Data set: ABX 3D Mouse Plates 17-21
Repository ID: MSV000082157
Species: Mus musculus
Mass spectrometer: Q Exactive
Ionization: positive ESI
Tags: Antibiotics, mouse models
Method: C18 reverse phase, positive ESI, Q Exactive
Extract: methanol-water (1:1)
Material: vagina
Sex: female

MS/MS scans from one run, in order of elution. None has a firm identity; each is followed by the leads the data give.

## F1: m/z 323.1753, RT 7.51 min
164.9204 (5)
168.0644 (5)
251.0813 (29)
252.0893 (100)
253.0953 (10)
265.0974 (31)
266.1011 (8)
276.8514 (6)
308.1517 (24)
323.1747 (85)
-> Tentatively 1-(methylamino)-4-(pentylamino)anthracene-9,10-dione, CCCCCNc1ccc(NC)c2c1C(=O)c1ccccc1C2=O or a related isomer (C20H22N2O2, [M+H]+). Class: Anthracenes. Estimated probability 0.52.
Ranked candidates for C20H22N2O2 [M+H]+: 1-(methylamino)-4-(pentylamino)anthracene-9,10-dione, CCCCCNc1ccc(NC)c2c1C(=O)c1ccccc1C2=O: 13% | none of these: 87%
Fragment ions: 323.1747 = precursor | 308.1517 = C19H20N2O2+• | 265.0974 = C16H13N2O2+ loss of C4H10 | 252.0893 = C15H12N2O2+• | 251.0813 = C15H11N2O2+ loss of C5H12

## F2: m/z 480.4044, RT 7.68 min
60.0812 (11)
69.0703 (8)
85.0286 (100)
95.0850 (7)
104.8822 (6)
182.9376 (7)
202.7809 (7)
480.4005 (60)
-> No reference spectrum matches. Formula candidates: C29H54NO4+ 0.87. Under C29H54NO4+: peaks explained: 95.0850 C7H11+, 85.0286 C4H5O2+, 69.0703 C5H9+, 60.0812 C3H10N+.

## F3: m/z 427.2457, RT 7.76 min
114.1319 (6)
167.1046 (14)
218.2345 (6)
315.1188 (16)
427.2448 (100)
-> Composition C24H36NaO5+; not identified further.
